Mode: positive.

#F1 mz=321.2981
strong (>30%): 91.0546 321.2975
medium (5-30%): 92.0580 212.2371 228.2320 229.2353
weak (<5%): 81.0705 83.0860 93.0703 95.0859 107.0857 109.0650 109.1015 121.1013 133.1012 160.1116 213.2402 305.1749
C21H38NO+; most likely C21H38NO as [M]+. No structure assigned. Likely class: Benzene and substituted derivatives. The selected precursor is its M+1 isotope peak. Estimated probability 0.76. RT 251 s.

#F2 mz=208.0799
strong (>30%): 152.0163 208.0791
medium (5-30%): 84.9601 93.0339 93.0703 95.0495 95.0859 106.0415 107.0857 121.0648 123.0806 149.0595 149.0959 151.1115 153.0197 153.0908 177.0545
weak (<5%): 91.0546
C11H14NOS+; most likely C11H13NOS as [M+H]+. No structure assigned. Estimated probability 0.82. RT 250 s.
Peaks:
m/z 208.0791 C11H14NOS+ (precursor)
m/z 152.0163 C7H6NOS+ (C4H8 lost)
m/z 149.0959 C10H13O+ (CHNS lost)
m/z 123.0806 C8H11O+ (C3H3NS lost)
m/z 121.0648 C8H9O+ (C3H5NS lost)
m/z 107.0857 C8H11+ (C3H3NOS lost)
m/z 95.0859 C7H11+ (C4H3NOS lost)
m/z 95.0495 C6H7O+ (C5H7NS lost)
m/z 93.0703 C7H9+ (C4H5NOS lost)
m/z 93.0339 C6H5O+ (C5H9NS lost)
m/z 91.0546 C7H7+ (C4H7NOS lost)

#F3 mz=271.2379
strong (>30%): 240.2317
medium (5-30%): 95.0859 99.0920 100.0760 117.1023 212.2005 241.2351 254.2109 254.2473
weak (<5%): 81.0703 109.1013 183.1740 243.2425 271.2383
C15H31N2O2+; most likely C15H30N2O2 as [M+H]+. No structure assigned. RT 265 s.

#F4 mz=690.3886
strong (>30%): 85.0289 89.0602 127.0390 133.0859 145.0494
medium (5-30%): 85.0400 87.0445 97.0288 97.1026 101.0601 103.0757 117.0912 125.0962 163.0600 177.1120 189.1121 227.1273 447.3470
[M+NH4]+ of C30H56O16; a weak lead is CCCCCCCCCCCCOC1OC(CO)C(OC2OC(CO)C(OC3OC(CO)C(O)C(O)C3O)C(O)C2O)C(O)C1O or something close to it. Estimated probability 0.52. RT 253 s.
Possible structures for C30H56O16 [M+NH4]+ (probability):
19% CCCCCCCCCCCCOC1OC(CO)C(OC2OC(CO)C(OC3OC(CO)C(O)C(O)C3O)C(O)C2O)C(O)C1O
6% CCCCCCCCCCCCOC1OC(CO)C(O)C(OC2OC(CO)C(O)C(OC3OC(CO)C(O)C(O)C3O)C2O)C1O
75% something else
Peaks:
m/z 447.3470 C28H47O4+
m/z 227.1273 C12H19O4+
m/z 189.1121 C9H17O4+
m/z 163.0600 C6H11O5+
m/z 145.0494 C6H9O4+
m/z 127.0390 C6H7O3+
m/z 125.0962 C8H13O+
m/z 117.0912 C6H13O2+
m/z 103.0757 C5H11O2+
m/z 101.0601 C5H9O2+
m/z 97.0288 C5H5O2+
m/z 89.0602 C4H9O2+
m/z 87.0445 C4H7O2+
m/z 85.0289 C4H5O2+

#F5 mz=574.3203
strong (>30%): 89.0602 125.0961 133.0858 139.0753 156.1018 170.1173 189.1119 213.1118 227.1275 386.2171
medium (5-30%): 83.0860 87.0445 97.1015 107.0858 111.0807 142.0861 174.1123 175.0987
C28H48NO11+; most likely C28H47NO11 as [M+H]+. No structure assigned. A better scan would help confirm this. Estimated probability 0.84. RT 256 s.
Peaks:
m/z 386.2171 C19H32NO7+ (C9H16O4 lost)
m/z 227.1275 C12H19O4+
m/z 213.1118 C11H17O4+
m/z 189.1119 C9H17O4+
m/z 175.0987 C11H13NO+•
m/z 174.1123 C8H16NO3+
m/z 170.1173 C9H16NO2+
m/z 156.1018 C8H14NO2+
m/z 142.0861 C7H12NO2+
m/z 139.0753 C8H11O2+
m/z 125.0961 C8H13O+
m/z 111.0807 C7H11O+
m/z 107.0858 C8H11+
m/z 97.1015 C7H13+
m/z 89.0602 C4H9O2+
m/z 87.0445 C4H7O2+
m/z 83.0860 C6H11+

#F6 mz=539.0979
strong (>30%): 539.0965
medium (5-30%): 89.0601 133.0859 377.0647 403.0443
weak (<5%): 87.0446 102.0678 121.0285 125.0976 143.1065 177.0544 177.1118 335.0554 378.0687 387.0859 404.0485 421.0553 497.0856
Small ions: 89.0601 C4H9O2+, 87.0446 C4H7O2+. Possible markers: 89.0601 (polyethylene glycol unit). Candidate ion formulas, none certain: C30H19O10+ 0.16. RT 248 s.

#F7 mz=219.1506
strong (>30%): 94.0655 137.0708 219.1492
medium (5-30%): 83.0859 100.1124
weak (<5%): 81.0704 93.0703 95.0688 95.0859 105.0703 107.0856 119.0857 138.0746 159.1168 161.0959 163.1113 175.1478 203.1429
C13H19N2O+; most likely C13H18N2O as [M+H]+. No structure assigned. Estimated probability 0.86. RT 251 s.
Possible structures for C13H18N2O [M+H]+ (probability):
16% 1-cyclohexyl-3-phenylurea, O=C(Nc1ccccc1)NC1CCCCC1
84% something else
Peaks:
m/z 219.1492 C13H19N2O+ (precursor)
m/z 161.0959 C11H13O+ (C2H6N2 lost)
m/z 159.1168 C12H15+ (CH4N2O lost)
m/z 137.0708 C7H9N2O+ (C6H10 lost)
m/z 119.0857 C9H11+ (C4H8N2O lost)
m/z 100.1124 C6H14N+ (C7H5NO lost)
m/z 94.0655 C6H8N+ (C7H11NO lost)
m/z 93.0703 C7H9+ (C6H10N2O lost)
m/z 83.0859 C6H11+ (C7H8N2O lost)

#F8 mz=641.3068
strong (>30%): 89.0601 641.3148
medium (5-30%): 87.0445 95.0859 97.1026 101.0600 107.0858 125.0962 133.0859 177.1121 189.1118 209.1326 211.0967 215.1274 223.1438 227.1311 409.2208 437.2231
Small ions: 125.0962 C8H13O+, 107.0858 C8H11+, 101.0600 C5H9O2+, 95.0859 C7H11+, 89.0601 C4H9O2+, 87.0445 C4H7O2+. Possible markers: 89.0601 (polyethylene glycol unit). RT 266 s.

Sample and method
Source given for the study: environmental samples
Acquired on: Q Exactive
Study design: Samples were analyzed by untargeted data-dependent MS/MS to profile the chemicals of the indoor habitat. The runs include blanks and a QC, and no treatment comparison is designed.
Preparation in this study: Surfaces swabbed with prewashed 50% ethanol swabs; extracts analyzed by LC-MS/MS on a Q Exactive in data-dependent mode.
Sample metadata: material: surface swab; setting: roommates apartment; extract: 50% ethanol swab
Data set: MS Human Habitat Group 4
